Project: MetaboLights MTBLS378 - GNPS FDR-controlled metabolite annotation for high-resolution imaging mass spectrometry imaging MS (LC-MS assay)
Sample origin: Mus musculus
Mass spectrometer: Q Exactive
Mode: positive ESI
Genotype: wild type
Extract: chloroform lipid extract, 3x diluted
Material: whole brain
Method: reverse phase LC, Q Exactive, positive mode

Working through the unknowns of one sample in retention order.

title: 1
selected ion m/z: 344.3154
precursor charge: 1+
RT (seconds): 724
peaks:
106.087 -> 10000 "C4H12NO2+", 344.316 -> 7964 "precursor", 88.076 -> 3914 "C4H10NO+", 282.280 -> 1696 "C18H36NO+", 327.201 -> 1523, 283.264 -> 709 "C18H35O2+",
133.086 -> 416
Result: Likely N,N-bis(2-hydroxyethyl)hexadecanamide, CCCCCCCCCCCCCCCC(=O)N(CCO)CCO or a close isomer (C20H41NO3, [M+H]+). Class: Fatty Acyls.
Structure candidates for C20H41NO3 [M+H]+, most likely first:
  N,N-bis(2-hydroxyethyl)hexadecanamide, CCCCCCCCCCCCCCCC(=O)N(CCO)CCO (75%)
  none of these (25%)

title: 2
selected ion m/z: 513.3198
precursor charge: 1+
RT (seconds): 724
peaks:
341.305 -> 10000 "C21H41O3+", 477.296 -> 3391, 57.071 -> 1969 "C4H9+", 495.309 -> 1647 "C24H48O8P+", 71.087 -> 914 "C5H11+", 155.011 -> 868 "C3H8O5P+",
89.061 -> 695 "C4H9O2+", 85.102 -> 541 "C6H13+", 369.958 -> 459, 487.165 -> 458, 196.249 -> 449, 189.900 -> 435,
90.092 -> 417
Result: Likely the lipid LPG 18:0 (C24H49O9P, [M+H]+).

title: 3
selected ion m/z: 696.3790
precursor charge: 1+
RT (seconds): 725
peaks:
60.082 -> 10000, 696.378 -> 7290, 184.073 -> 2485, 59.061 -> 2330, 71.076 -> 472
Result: Candidate ion formulas, none certain: C45H50N3O4+, score 0.11. Fragments with one fitting formula: 60.082 C3H10N+, 59.061 C2H7N2+.

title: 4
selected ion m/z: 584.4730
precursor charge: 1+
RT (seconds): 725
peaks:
584.474 -> 10000 "precursor", 89.060 -> 4475 "C4H9O2+", 133.086 -> 1417 "C6H13O3+", 567.447 -> 1288 "C30H63O9+", 57.071 -> 1125 "C4H9+", 71.086 -> 1055 "C5H11+",
443.316 -> 704, 85.102 -> 564 "C6H13+", 73.066 -> 336 "C4H9O+", 87.045 -> 315 "C4H7O2+", 371.229 -> 260 "C16H35O9+"
Result: Tentatively CCCCCCCCCCCCCCOCCOCCOCCOCCOCCOCCOCCOCCO or a related isomer (C30H62O9, [M+NH4]+). Class: Organooxygen compounds.
Structure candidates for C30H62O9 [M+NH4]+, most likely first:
  CCCCCCCCCCCCCCOCCOCCOCCOCCOCCOCCOCCOCCO (58%)
  none of these (42%)

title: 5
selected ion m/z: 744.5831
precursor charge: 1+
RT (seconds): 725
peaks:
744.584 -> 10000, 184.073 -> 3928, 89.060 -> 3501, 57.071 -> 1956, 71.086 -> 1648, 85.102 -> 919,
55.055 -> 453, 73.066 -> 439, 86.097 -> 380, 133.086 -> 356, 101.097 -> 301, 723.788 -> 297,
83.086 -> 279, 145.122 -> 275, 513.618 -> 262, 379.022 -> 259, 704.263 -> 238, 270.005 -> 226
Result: Fragments with one fitting formula: 133.086 C6H13O3+, 101.097 C6H13O+, 89.060 C4H9O2+, 86.097 C5H12N+, 85.102 C6H13+, 83.086 C6H11+, 73.066 C4H9O+, 71.086 C5H11+, 55.055 C4H7+. Often a marker: 89.060 (polyethylene glycol unit); isomers are possible.

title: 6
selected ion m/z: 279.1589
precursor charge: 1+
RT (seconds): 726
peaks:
149.023 -> 10000 "C8H5O3+", 57.071 -> 1438 "C4H9+"
Result: Tentatively Diisobutyl phthalate, CC(C)COC(=O)c1ccccc1C(=O)OCC(C)C or a related isomer (C16H22O4, [M+H]+). Class: Benzene and substituted derivatives.
Structure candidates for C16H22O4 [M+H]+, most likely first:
  Dibutyl phthalate, CCCCOC(=O)c1ccccc1C(=O)OCCCC (30%)
  Diisobutyl phthalate, CC(C)COC(=O)c1ccccc1C(=O)OCC(C)C (13%)
  MEHP, CCCCC(CC)COC(=O)c1ccccc1C(=O)O (6%)
  none of these (51%)

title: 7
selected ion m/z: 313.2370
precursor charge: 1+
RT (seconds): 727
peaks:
127.039 -> 10000 "C6H7O3+", 99.045 -> 4045 "C5H7O2+", 183.102 -> 2491 "C10H15O3+", 57.071 -> 1453 "C4H9+", 71.086 -> 1445 "C5H11+", 271.226 -> 1399,
201.113 -> 1370 "C10H17O4+", 215.084 -> 1151, 72.032 -> 1030, 159.021 -> 631
Result: C18H33O4+; most likely C18H32O4 as [M+H]+. No structure assigned. Class: Fatty Acyls.

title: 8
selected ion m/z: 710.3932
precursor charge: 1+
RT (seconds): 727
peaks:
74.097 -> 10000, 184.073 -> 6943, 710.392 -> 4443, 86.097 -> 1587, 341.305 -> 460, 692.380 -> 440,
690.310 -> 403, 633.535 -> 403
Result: Fragments with one fitting formula: 86.097 C5H12N+, 74.097 C4H12N+.

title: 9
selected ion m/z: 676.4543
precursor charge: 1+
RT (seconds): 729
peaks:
184.073 -> 10000, 676.464 -> 3191 "precursor", 86.097 -> 1186 "C5H12N+", 125.000 -> 434 "C2H6O4P+"
Result: Tentative composition C35H67NO9P+.

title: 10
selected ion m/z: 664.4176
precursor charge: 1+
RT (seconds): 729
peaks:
184.073 -> 10000, 664.420 -> 4792 "precursor", 86.097 -> 1503 "C5H12N+", 125.000 -> 517 "C2H6O4P+"
Result: Tentative composition C33H63NO10P+.

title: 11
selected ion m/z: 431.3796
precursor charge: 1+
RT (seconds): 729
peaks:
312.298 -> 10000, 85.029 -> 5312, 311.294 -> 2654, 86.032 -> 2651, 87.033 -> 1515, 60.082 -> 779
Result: Fragments with one fitting formula: 85.029 C4H5O2+, 60.082 C3H10N+. Often a marker: 85.029 (the acylcarnitine marker); isomers are possible.

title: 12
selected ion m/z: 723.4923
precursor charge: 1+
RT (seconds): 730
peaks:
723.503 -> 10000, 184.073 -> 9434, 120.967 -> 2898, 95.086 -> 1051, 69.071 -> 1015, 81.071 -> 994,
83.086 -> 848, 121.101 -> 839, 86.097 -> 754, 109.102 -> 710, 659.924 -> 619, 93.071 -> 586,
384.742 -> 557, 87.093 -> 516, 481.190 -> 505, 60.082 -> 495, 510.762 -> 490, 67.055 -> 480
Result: Fragments with one fitting formula: 121.101 C9H13+, 109.102 C8H13+, 95.086 C7H11+, 86.097 C5H12N+, 83.086 C6H11+, 81.071 C6H9+, 69.071 C5H9+, 67.055 C5H7+, 60.082 C3H10N+.

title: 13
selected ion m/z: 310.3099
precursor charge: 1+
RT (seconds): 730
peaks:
161.096 -> 10000, 135.045 -> 8232, 95.086 -> 7910 "C7H11+", 83.086 -> 7847 "C6H11+", 69.071 -> 7603 "C5H9+", 81.071 -> 7559 "C6H9+",
57.071 -> 7446 "C4H9+", 71.086 -> 6133 "C5H11+", 97.102 -> 2920 "C7H13+", 100.113 -> 2561 "C6H14N+", 109.102 -> 1991 "C8H13+", 281.306 -> 1925,
85.102 -> 1833 "C6H13+", 293.258 -> 1746, 93.070 -> 1583 "C7H9+", 55.055 -> 1461 "C4H7+", 231.069 -> 1438, 137.132 -> 1433 "C10H17+"
Result: Ion formula C20H40NO+; adduct and structure open.

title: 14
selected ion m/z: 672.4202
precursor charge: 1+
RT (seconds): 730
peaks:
672.422 -> 10000 "precursor", 184.074 -> 3733, 146.982 -> 3174 "C2H5NaO4P+", 489.354 -> 2839, 86.097 -> 2603 "C5H12N+", 109.102 -> 869 "C8H13+",
89.061 -> 371, 531.366 -> 343, 67.055 -> 300 "C5H7+", 60.082 -> 285 "C3H10N+", 95.086 -> 238 "C7H11+", 120.967 -> 238,
125.000 -> 228, 57.071 -> 195 "C4H9+", 71.074 -> 192, 185.128 -> 179, 103.039 -> 158 "C4H7O3+", 76.927 -> 155
Result: Tentative composition C33H64NNaO9P+.

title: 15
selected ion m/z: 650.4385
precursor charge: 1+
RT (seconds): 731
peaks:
184.073 -> 10000, 650.440 -> 5078 "precursor", 86.097 -> 1006 "C5H12N+", 125.000 -> 412 "C2H6O4P+"
Result: A weak lead: PC 25:1;O, C33H65NO9P, [M]+.

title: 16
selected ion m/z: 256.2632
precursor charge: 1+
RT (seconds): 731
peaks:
256.263 -> 10000 "precursor", 60.045 -> 2065 "C2H6NO+", 71.382 -> 1225, 102.633 -> 145, 204.729 -> 141, 140.194 -> 131,
145.175 -> 127, 61.735 -> 113, 62.130 -> 111, 75.821 -> 105, 89.738 -> 103
Result: Ion formula C16H34NO+; adduct and structure open. A better scan would help confirm this.

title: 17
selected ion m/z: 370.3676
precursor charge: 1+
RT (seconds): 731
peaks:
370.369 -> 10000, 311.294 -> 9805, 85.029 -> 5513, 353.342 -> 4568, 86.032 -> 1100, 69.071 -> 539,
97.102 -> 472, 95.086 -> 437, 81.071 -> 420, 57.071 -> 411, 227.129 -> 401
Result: Ion formula C23H48NO2+; adduct and structure open.

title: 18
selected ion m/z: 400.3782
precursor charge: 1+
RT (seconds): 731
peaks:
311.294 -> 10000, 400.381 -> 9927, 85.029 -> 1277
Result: C24H50NO3+; most likely C24H50NO3 as [M]+. No structure assigned.

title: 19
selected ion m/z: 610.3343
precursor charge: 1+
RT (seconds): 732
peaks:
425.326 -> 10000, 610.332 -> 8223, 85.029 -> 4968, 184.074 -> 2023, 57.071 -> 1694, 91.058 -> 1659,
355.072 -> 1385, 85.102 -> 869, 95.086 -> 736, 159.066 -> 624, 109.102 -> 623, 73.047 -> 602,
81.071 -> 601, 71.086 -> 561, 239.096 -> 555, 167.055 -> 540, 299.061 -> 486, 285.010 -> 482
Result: Fragments with one fitting formula: 109.102 C8H13+, 95.086 C7H11+, 85.102 C6H13+, 85.029 C4H5O2+, 81.071 C6H9+, 71.086 C5H11+.

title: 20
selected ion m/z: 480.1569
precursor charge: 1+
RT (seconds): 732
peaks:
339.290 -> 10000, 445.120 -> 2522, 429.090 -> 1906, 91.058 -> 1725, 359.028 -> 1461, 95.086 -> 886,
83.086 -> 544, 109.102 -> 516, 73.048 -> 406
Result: Fragments with one fitting formula: 109.102 C8H13+, 95.086 C7H11+, 83.086 C6H11+.

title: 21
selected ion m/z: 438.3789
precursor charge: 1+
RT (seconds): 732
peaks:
438.378 -> 10000 "precursor", 350.342 -> 9579, 239.149 -> 7992 "C10H23O6+", 89.060 -> 7252, 421.354 -> 6381 "C23H49O6+", 103.076 -> 5797 "C5H11O2+",
72.082 -> 4861, 421.416 -> 4013, 133.086 -> 3236, 266.284 -> 2622, 71.053 -> 2558, 71.048 -> 2398 "C4H7O+",
59.050 -> 1631 "C3H7O+", 71.086 -> 1537 "C5H11+", 57.071 -> 834 "C4H9+", 375.311 -> 626 "C21H43O5+", 364.357 -> 622, 85.102 -> 538 "C6H13+"
Result: Tentative composition C23H52NO6+. A better scan would help confirm this.

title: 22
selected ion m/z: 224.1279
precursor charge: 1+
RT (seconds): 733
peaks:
224.128 -> 10000 "precursor", 165.055 -> 3284 "C9H9O3+", 93.071 -> 1020 "C7H9+", 73.030 -> 663 "C3H5O2+", 121.065 -> 623 "C8H9O+", 58.066 -> 583 "C3H8N+",
52.899 -> 504, 213.056 -> 473, 120.905 -> 466, 218.789 -> 459, 71.965 -> 438
Result: Tentative composition C12H18NO3+.

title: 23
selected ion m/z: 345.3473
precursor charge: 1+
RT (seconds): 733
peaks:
300.290 -> 10000 "C18H38NO2+", 327.290 -> 6719, 62.061 -> 4531 "C2H8NO+", 303.232 -> 3506, 285.221 -> 3132, 106.068 -> 1893,
267.212 -> 1460, 95.086 -> 1348 "C7H11+", 71.086 -> 1186 "C5H11+", 88.057 -> 1103, 67.055 -> 1046 "C5H7+", 81.071 -> 964 "C6H9+",
57.071 -> 944 "C4H9+", 131.086 -> 869, 109.102 -> 504 "C8H13+", 201.128 -> 404
Result: Tentatively NAE 18:0, CCCCCCCCCCCCCCCCCC(=O)NCCO or a related isomer (C20H41NO2, [M+NH4]+).
Structure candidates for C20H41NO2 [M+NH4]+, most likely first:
  NAE 18:0, CCCCCCCCCCCCCCCCCC(=O)NCCO (58%)
  none of these (42%)

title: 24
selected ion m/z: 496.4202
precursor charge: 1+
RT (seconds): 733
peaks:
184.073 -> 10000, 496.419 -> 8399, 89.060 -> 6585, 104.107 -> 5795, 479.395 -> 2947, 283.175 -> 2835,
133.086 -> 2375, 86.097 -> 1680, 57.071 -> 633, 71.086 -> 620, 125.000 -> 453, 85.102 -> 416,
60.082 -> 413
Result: Precursor loses NH3 to 479.395. Fragments with one fitting formula: 104.107 C5H14NO+, 89.060 C4H9O2+, 86.097 C5H12N+, 71.086 C5H11+, 57.071 C4H9+. Often a marker: 104.107 (choline), 89.060 (polyethylene glycol unit); isomers are possible.

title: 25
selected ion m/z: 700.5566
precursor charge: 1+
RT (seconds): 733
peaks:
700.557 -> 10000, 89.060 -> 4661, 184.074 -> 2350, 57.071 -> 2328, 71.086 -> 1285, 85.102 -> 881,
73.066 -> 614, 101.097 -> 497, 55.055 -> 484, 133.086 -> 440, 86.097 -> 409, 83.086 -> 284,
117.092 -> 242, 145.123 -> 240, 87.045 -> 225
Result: Fragments with one fitting formula: 145.123 C8H17O2+, 133.086 C6H13O3+, 117.092 C6H13O2+, 101.097 C6H13O+, 89.060 C4H9O2+, 86.097 C5H12N+, 85.102 C6H13+, 83.086 C6H11+, 73.066 C4H9O+, 71.086 C5H11+, 57.071 C4H9+, 55.055 C4H7+. Often a marker: 89.060 (polyethylene glycol unit); isomers are possible.
